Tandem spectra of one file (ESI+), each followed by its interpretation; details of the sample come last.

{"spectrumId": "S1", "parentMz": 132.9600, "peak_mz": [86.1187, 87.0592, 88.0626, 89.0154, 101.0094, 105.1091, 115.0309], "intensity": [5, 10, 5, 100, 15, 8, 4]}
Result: Likely inorganic or metal-containing ion. This scan alone may not settle the call. (p = 0.78). RT 13 s.

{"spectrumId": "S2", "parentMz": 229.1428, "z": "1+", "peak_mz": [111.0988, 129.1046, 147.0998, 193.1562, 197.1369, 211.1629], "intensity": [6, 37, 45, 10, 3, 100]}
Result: Best ion formula, uncertain: C12H21O4+. This scan alone may not settle the call. Much of the strong signal is not assigned to this ion. RT 12 s.

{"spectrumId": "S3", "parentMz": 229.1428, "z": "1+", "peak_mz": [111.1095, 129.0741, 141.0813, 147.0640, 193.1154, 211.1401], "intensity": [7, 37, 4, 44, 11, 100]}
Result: Best ion formula, uncertain: C12H21O4+. This scan alone may not settle the call. Much of the strong signal is not assigned to this ion. RT 13 s.

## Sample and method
Source: Homo sapiens
Mass spectrometer: LTQ Orbitrap Velos (Thermo Scientific)
Study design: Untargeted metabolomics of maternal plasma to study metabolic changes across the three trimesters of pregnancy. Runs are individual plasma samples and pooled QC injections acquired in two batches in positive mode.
Material: maternal plasma
Title: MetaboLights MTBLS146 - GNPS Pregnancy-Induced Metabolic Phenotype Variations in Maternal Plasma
